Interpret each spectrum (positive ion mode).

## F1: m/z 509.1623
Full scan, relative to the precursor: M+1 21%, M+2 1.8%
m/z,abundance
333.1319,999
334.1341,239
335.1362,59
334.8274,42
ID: Tentative composition C22H30NaO12+. A better scan would help confirm this. Estimated probability 0.72. It comes off at 257 s. Energy setting: 15.
Annotated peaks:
m/z 333.1319 C16H22NaO6+ (loss of C6H8O6)

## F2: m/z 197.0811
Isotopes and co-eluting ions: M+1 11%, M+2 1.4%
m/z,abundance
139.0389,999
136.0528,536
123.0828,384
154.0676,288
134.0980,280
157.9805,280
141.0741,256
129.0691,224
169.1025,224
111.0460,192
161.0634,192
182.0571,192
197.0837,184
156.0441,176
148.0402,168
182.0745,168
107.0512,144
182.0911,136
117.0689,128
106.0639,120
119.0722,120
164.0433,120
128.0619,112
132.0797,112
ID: Tentative composition C10H13O4+. Some main peaks are unassigned, so the spectrum may be mixed. It comes off at 258 s. Energy setting: 15.

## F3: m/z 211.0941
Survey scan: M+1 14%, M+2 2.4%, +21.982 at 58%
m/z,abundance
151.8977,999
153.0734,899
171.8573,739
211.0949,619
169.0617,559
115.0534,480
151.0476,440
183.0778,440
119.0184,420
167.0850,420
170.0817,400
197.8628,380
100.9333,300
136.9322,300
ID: Tentative composition C9H16NaO4+. Another ion of the same compound would help confirm this. Some main peaks are unassigned, so the spectrum may be mixed. It comes off at 259 s. Energy setting: 15.

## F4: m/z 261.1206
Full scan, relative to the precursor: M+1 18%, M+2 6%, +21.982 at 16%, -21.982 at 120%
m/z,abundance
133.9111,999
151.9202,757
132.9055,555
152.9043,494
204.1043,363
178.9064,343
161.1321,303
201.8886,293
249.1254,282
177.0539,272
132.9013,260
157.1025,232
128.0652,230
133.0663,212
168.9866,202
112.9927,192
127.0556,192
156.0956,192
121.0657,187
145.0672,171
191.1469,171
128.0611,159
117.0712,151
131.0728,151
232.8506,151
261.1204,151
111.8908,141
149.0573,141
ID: Composition C12H18N2NaO3+; not identified further. Another ion of the same compound would help confirm this. Some main peaks are unassigned, so the spectrum may be mixed. It comes off at 260 s. Energy setting: 15.

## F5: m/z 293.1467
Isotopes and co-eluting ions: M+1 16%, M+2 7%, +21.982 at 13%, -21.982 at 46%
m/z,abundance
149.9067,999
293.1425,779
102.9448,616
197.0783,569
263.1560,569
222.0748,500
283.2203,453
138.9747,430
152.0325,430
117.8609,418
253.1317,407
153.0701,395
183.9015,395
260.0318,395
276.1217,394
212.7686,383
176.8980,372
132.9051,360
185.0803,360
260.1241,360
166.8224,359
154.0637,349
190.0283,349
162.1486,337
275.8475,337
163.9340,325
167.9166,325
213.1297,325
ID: Losses from the precursor: NH3 to 276.1217. Fragments with one fitting formula: 162.1486 C8H20NO2+. No formula scored well. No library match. It comes off at 261 s. Energy setting: 15.

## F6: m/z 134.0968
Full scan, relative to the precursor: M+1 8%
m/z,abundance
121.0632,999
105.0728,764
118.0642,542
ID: Tentative composition C9H12N+. Some main peaks are unassigned, so the spectrum may be mixed. It comes off at 261 s. Energy setting: 15.

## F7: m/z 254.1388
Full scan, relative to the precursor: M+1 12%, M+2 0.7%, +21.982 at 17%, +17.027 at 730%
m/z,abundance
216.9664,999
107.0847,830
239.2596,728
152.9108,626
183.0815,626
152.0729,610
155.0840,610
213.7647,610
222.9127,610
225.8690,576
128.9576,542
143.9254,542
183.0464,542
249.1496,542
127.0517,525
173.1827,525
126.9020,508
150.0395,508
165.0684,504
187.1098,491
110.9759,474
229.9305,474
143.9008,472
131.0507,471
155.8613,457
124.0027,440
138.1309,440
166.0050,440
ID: Tentative composition C13H20NO4+. A better scan would help confirm this. Some main peaks are unassigned, so the spectrum may be mixed. It comes off at 269 s. Energy setting: 15.

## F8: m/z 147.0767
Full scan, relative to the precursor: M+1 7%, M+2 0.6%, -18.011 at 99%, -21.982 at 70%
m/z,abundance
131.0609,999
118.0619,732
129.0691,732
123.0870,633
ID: Tentative composition C5H11N2O3+. It comes off at 270 s. Energy setting: 15.

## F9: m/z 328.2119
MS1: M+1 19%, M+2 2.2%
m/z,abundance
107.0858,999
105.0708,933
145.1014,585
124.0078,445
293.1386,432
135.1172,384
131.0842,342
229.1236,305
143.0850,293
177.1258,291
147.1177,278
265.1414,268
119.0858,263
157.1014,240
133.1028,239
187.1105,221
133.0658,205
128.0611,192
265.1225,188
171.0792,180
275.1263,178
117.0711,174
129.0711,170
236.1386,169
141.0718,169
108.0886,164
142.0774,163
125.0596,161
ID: Tentative composition C17H30NO5+. Estimated probability 0.59. It comes off at 271 s. Energy setting: 15.
Annotated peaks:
m/z 265.1414 C15H21O4+ (loss of C2H9NO)
m/z 229.1236 C15H17O2+ (loss of C2H13NO3)
m/z 171.0792 C12H11O+ (loss of C5H19NO4)
m/z 157.1014 C12H13+ (loss of C5H17NO5)
m/z 147.1177 C11H15+ (loss of C6H15NO5)
m/z 145.1014 C11H13+ (loss of C6H17NO5)
m/z 143.0850 C11H11+ (loss of C6H19NO5)
m/z 135.1172 C10H15+ (loss of C7H15NO5)
m/z 133.0658 C9H9O+ (loss of C8H21NO4)
m/z 129.0711 C10H9+ (loss of C7H21NO5)
m/z 125.0596 C7H9O2+
m/z 119.0858 C9H11+
m/z 117.0711 C9H9+
m/z 107.0858 C8H11+
m/z 105.0708 C8H9+

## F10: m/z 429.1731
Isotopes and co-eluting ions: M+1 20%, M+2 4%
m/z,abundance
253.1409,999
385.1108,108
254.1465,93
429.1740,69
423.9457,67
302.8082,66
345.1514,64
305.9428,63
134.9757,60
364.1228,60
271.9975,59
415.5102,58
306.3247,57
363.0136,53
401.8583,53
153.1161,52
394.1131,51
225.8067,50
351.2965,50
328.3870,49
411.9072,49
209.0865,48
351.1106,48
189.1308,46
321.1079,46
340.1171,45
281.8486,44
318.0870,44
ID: Composition C18H30NaO10+; not identified further. A better scan would help confirm this. Estimated probability 0.96. It comes off at 277 s. Energy setting: 15.
Annotated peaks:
m/z 429.1740 C18H30NaO10+ precursor
m/z 385.1108 C15H22NaO10+ (loss of C3H8)
m/z 345.1514 C14H26NaO8+ (loss of C4H4O2)
m/z 253.1409 C12H22NaO4+ (loss of C6H8O6)

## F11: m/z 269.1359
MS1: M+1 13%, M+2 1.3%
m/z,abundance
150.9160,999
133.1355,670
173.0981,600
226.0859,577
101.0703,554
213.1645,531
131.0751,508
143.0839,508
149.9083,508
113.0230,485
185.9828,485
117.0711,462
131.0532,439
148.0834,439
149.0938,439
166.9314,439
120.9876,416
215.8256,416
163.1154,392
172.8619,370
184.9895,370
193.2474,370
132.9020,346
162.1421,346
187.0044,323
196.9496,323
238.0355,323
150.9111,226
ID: Fragments with one fitting formula: 117.0711 C9H9+, 101.0703 C4H9N2O+. No formula scored well. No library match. It comes off at 278 s. Energy setting: 15.

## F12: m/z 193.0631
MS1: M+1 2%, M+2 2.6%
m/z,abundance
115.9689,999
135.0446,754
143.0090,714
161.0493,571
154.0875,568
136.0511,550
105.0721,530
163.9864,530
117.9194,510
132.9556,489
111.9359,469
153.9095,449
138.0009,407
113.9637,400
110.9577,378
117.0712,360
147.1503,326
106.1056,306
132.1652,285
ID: Reads as multiply charged ion. Another ion of the same compound would help confirm this. Estimated probability 0.90. It comes off at 285 s. Energy setting: 15.

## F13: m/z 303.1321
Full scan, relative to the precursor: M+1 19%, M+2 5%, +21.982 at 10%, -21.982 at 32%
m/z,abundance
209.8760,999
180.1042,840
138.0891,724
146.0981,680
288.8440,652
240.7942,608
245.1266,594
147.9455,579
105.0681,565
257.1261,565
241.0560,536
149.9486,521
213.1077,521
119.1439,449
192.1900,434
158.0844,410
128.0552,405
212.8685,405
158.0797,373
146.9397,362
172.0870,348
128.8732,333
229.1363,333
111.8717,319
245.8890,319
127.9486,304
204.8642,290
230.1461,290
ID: Tentative composition C14H20N2NaO4+. Another ion of the same compound would help confirm this. Some main peaks are unassigned, so the spectrum may be mixed. It comes off at 286 s. Energy setting: 15.

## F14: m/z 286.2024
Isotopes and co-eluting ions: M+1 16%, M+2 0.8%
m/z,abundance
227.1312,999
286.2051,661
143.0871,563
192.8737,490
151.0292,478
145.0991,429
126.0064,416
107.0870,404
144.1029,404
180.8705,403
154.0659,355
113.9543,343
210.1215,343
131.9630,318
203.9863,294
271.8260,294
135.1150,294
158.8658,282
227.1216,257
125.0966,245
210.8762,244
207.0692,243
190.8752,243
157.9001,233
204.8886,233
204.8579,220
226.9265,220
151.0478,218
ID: Fragments with one fitting formula: 144.1029 C7H14NO2+, 107.0870 C8H11+. No formula scored well. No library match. It comes off at 287 s. Energy setting: 15.

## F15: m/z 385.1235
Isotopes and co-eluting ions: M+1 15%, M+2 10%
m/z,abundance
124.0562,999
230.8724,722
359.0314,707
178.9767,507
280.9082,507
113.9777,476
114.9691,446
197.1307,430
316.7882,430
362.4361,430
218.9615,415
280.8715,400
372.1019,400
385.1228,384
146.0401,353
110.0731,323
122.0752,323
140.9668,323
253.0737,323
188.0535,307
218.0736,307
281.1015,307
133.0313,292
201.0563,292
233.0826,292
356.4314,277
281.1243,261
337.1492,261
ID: Tentative composition C19H22NaO7+. Another ion of the same compound would help confirm this. Some main peaks are unassigned, so the spectrum may be mixed. It comes off at 290 s. Energy setting: 15.

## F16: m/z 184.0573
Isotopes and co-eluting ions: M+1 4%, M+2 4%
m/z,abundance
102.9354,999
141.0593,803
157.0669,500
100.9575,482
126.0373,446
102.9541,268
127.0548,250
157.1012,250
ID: No formula scored well. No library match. It comes off at 291 s. Energy setting: 15.

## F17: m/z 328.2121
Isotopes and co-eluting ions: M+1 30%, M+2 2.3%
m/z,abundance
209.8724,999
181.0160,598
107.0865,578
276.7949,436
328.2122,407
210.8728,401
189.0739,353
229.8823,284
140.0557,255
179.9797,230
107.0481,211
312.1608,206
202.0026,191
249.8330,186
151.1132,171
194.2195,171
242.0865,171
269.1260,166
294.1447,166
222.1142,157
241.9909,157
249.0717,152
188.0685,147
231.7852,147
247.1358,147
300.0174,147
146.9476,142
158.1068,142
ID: Fragments with one fitting formula: 151.1132 C10H15O+, 107.0865 C8H11+. No formula scored well. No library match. It comes off at 292 s. Energy setting: 15.

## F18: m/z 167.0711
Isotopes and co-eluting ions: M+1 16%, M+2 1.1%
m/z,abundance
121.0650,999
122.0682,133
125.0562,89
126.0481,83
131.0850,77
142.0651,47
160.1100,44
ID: Likely formula C9H10O3 ([M+H]+, ion C9H11O3+). A better scan would help confirm this. Estimated probability 0.92. It comes off at 298 s. Energy setting: 15.
Annotated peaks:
m/z 121.0650 C8H9O+ (loss of CH2O2)
Chance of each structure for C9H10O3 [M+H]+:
3-Methoxyphenylacetic acid, COc1cccc(CC(=O)O)c1 (0.19)
none of these (0.81)

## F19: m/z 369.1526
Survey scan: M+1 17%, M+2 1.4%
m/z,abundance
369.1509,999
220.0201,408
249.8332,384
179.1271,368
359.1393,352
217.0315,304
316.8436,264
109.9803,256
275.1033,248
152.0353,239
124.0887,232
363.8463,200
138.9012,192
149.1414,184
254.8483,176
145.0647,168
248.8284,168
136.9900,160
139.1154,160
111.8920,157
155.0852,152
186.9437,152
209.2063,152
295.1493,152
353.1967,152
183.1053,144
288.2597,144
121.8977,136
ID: Tentative composition C16H26NaO8+. A better scan would help confirm this. Some main peaks are unassigned, so the spectrum may be mixed. It comes off at 299 s. Energy setting: 15.

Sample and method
MS platform: Waters SYNAPT G2-S
